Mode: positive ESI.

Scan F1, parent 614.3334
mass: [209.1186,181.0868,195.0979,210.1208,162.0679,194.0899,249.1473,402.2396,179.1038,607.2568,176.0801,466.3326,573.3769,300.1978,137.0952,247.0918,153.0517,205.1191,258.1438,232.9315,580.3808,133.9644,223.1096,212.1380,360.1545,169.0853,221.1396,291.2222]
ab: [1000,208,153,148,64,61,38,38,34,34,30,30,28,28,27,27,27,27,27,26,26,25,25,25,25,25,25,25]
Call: Ion C34H48NO9+, likely [M+NH4]+ of C34H44O9; structure open. It comes off at 7.0 min.
Chance of each structure for C34H44O9 [M+NH4]+: CC=Cc1cc(OC)c(OC(C)Cc2cc(OC)c(OC(C)Cc3cc(OC)c(OC)c(OC)c3)c(OC)c2)c(OC)c1, p=0.45 | none of these, p=0.55
Assigned peaks: 181.0868 C10H13O3+ | 209.1186 C12H17O3+

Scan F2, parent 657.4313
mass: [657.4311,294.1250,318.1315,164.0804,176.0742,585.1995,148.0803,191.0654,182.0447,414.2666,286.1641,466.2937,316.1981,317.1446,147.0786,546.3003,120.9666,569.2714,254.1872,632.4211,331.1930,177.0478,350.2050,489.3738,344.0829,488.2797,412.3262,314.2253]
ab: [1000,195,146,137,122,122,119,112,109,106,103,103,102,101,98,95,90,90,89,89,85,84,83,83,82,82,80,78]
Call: Ion C37H62NaO8+, likely [M+Na]+ of C37H62O8; structure open. Another ion of the same compound would help confirm this. It comes off at 8.6 min.
Assigned peaks: 147.0786 C8H12NaO+ | 331.1930 C20H27O4+ | 657.4311 precursor

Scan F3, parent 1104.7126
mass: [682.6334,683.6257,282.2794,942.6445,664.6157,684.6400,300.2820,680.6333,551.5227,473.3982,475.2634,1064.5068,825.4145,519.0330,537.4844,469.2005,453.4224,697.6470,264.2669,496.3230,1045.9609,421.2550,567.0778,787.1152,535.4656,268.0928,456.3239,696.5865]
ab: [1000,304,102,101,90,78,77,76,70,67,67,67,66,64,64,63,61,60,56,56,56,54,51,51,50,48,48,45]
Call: Best ion formula, uncertain: C54H107NO19P+. It comes off at 7.5 min.
Chance of each structure for C54H106NO19P [M+H]+: MIPC-D (C24), CCCCCCCCCCCCCCCCCCCCCC(O)C(O)C(=O)NC(COP(=O)(O)OC1C(O)C(O)C(O)C(O)C1OC1OC(CO)C(O)C(O)C1O)C(O)C(O)CCCCCCCCCCCCCC, p=0.29 | none of these, p=0.71
Assigned peaks: 264.2669 C18H34N+ | 268.0928 C9H19NO6P+ | 282.2794 C18H36NO+ | 473.3982 C31H53O3+ | 682.6334 C42H84NO5+ | 696.5865 C38H83NO7P+

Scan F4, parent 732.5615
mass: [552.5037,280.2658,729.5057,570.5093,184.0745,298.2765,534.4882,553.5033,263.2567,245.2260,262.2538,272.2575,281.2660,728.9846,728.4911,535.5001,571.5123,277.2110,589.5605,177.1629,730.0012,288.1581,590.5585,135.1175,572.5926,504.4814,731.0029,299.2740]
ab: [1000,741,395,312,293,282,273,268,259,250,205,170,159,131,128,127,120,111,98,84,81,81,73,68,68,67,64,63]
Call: The ion is C40H78NO10+. This scan alone may not settle the call. It comes off at 8.4 min.

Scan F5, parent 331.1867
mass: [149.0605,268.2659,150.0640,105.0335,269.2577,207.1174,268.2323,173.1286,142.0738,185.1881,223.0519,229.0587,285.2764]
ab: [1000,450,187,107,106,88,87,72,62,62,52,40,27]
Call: Best ion formula, uncertain: C18H28NaO4+. Another ion of the same compound would help confirm this. It comes off at 5.6 min.
Assigned peaks: 105.0335 C7H5O+ | 149.0605 C9H9O2+ | 207.1174 C16H15+

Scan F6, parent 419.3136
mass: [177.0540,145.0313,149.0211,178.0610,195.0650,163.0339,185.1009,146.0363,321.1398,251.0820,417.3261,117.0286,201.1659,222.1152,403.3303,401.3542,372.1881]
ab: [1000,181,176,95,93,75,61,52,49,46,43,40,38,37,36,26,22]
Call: Formula: undetermined. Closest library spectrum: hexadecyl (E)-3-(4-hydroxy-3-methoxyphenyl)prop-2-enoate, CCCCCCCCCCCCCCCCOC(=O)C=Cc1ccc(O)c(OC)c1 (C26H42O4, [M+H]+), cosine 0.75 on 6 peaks; too weak to name it. It comes off at 8.8 min.

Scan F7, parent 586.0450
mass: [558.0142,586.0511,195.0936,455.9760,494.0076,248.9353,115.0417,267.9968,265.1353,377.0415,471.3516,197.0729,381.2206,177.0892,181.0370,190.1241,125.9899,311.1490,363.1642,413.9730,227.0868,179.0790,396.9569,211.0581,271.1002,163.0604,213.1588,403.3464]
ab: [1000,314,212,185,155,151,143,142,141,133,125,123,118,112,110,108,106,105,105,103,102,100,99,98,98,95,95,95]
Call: Neutral losses: C2H4 to 558.0142. Tentative formulas, best first: C15H23N3NaO16P2+, score 0.20. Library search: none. It comes off at 8.9 min.

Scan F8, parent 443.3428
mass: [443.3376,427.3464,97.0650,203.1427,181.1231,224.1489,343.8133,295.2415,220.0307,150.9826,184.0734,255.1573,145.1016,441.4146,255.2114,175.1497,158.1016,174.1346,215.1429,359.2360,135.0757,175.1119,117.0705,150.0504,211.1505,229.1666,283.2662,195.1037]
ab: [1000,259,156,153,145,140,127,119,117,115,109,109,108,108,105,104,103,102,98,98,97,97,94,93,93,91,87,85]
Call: By mass alone: 145.1016 C11H13+, 117.0705 C9H9+. Formula: undetermined. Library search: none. It comes off at 6.9 min.

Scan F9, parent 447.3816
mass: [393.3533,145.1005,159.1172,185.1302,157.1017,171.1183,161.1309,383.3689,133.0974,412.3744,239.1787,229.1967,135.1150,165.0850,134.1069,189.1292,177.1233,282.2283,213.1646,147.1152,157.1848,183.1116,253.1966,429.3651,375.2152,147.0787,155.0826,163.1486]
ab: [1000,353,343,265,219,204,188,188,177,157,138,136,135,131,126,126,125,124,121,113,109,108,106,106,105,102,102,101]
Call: Best ion formula, uncertain: C29H51O3+. It comes off at 8.8 min.

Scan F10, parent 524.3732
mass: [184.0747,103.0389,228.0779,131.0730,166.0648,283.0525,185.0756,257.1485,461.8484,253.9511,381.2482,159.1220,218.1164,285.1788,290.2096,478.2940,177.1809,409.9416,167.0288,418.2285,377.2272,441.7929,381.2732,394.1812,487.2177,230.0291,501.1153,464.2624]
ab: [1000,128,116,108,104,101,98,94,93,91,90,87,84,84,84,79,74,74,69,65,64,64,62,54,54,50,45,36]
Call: Best ion formula, uncertain: C26H55NO7P+. It comes off at 6.5 min.
Assigned peaks: 103.0389 C4H7O3+ | 166.0648 C12H8N+ | 218.1164 C13H16NO2+ | 228.0779 C10H15NO3P+ | 381.2732 C19H42O5P+

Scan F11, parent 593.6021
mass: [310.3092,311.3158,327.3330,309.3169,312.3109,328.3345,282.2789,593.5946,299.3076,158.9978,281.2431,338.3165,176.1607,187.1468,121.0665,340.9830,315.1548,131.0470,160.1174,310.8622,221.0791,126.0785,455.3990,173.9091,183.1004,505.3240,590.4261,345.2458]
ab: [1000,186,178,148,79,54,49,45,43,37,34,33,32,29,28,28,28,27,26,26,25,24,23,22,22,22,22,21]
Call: Best ion formula, uncertain: C38H77N2O2+. This scan alone may not settle the call. It comes off at 9.6 min.
Chance of each structure for C38H76N2O2 [M+H]+: CCCCCCCCCCCCCCCCCC(=O)NCCNC(=O)CCCCCCCCCCCCCCCCC, p=0.21 | CC(C)CCCCCCCCCCCCCCC(=O)NCCNC(=O)CCCCCCCCCCCCCCC(C)C, p=0.07 | none of these, p=0.72
Assigned peaks: 282.2789 C18H36NO+ | 299.3076 C18H39N2O+ | 309.3169 C21H41O+ | 310.3092 C20H40NO+ | 593.5946 precursor

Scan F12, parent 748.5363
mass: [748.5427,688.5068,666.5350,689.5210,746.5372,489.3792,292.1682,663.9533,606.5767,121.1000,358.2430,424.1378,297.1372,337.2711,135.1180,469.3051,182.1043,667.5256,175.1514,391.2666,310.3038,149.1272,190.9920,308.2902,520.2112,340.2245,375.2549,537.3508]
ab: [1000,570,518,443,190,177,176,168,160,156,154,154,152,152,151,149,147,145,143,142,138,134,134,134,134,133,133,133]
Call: By mass alone: 149.1272 C6H17N2O2+, 135.1180 C10H15+. Formula: undetermined. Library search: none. It comes off at 9.6 min.

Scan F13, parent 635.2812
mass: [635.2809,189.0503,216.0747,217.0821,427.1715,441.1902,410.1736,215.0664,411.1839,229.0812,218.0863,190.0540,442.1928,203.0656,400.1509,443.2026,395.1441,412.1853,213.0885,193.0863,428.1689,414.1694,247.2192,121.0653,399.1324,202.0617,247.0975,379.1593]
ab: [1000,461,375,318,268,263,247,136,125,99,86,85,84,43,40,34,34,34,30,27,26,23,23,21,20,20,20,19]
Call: Ion C34H44NaO10+, likely [M+Na]+ of C34H44O10; structure open. It comes off at 6.6 min.
Assigned peaks: 121.0653 C8H9O+ | 193.0863 C11H13O3+ | 213.0885 C12H14NaO2+ | 215.0664 C11H12NaO3+ | 217.0821 C11H14NaO3+ | 247.0975 C14H15O4+ | 395.1441 C21H24NaO6+ | 635.2809 precursor

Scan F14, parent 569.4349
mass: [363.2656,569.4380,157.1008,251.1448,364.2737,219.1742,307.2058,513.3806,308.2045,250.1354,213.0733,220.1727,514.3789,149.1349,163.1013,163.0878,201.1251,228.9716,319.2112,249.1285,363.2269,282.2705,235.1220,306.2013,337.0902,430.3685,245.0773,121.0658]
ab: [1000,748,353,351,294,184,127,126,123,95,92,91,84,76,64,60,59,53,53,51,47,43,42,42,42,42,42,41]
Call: By mass alone: 157.1008 C12H13+. Formula: undetermined. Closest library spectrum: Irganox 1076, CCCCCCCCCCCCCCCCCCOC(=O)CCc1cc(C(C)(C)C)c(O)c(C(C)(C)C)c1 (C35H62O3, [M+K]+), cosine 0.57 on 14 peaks; too weak to name it. It comes off at 9.4 min.

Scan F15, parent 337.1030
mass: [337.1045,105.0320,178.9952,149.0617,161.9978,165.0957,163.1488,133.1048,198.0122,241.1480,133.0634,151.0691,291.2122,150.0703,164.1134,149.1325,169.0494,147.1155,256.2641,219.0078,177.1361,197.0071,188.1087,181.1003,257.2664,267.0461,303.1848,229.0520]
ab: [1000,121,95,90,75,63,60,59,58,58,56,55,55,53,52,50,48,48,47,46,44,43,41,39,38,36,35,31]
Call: The ion is C18H18NaO5+. This scan alone may not settle the call. It comes off at 5.6 min.

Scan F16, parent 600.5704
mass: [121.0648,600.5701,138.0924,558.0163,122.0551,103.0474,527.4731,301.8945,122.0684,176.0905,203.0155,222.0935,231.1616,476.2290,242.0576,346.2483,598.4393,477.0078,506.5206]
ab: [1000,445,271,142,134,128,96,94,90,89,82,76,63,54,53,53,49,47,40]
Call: Tentatively N-[2-(4-hydroxyphenyl)ethyl]dotriacontanamide, CCCCCCCCCCCCCCCCCCCCCCCCCCCCCCCC(=O)NCCc1ccc(O)cc1 or a related isomer (C40H73NO2, [M+H]+). It comes off at 9.5 min.
Chance of each structure for C40H73NO2 [M+H]+: N-[2-(4-hydroxyphenyl)ethyl]dotriacontanamide, CCCCCCCCCCCCCCCCCCCCCCCCCCCCCCCC(=O)NCCc1ccc(O)cc1, p=0.60 | none of these, p=0.40
Assigned peaks: 121.0648 C8H9O+ | 138.0924 C8H12NO+ | 600.5701 precursor

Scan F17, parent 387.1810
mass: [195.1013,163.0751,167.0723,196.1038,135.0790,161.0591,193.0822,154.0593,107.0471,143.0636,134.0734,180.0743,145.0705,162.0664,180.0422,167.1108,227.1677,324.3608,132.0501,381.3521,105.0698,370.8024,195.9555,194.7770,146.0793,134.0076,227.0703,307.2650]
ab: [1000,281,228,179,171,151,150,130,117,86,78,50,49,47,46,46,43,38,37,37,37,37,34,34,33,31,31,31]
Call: Ion C22H27O6+, likely [M+H]+ of C22H26O6; structure open. It comes off at 6.6 min.
Assigned peaks: 135.0790 C9H11O+ | 161.0591 C10H9O2+ | 163.0751 C10H11O2+ | 195.1013 C11H15O3+

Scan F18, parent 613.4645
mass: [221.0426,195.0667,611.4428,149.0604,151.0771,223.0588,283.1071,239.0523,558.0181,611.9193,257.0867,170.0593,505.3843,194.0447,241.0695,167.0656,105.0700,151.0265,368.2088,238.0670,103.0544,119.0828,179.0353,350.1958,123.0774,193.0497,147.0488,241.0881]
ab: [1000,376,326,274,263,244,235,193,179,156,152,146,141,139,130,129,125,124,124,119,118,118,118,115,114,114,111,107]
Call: By mass alone: 105.0700 C8H9+, 103.0544 C8H7+. Formula: undetermined. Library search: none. It comes off at 8.9 min.

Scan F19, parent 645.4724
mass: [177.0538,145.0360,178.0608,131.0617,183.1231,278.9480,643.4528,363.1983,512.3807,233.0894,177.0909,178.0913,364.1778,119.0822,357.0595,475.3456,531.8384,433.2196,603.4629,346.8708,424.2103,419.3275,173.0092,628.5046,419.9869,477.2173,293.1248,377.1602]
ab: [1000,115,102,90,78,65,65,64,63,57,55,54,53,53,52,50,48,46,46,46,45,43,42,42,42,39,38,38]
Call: Best ion formula, uncertain: C39H65O7+. It comes off at 8.9 min.
Assigned peaks: 173.0092 C6H5O6+ | 177.0538 C10H9O3+ | 177.0909 C11H13O2+ | 433.2196 C24H33O7+ | 475.3456 C29H47O5+ | 603.4629 C37H63O6+

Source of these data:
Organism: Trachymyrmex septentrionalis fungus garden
Acquired on: maXis
Study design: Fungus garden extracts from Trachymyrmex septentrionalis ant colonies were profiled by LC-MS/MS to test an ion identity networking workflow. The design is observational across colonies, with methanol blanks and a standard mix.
Preparation in this study: Fungus gardens extracted with dichloromethane:methanol 2:1; UltiMate 3000 UPLC, Kinetex C18 1.7 um 50x2.1 mm column, maXis Q-TOF, ESI positive.
Latitude and longitude as deposited: 30.34 N, 84.25 W
Method: reverse phase C18, ESI positive, maXis Q-TOF
Material: fungus garden
Extract: dichloromethane-methanol 2:1
Dataset: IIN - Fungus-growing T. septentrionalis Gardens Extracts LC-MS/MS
Tags: Trachymyrmex septentrionalis, Fungus-growing ants
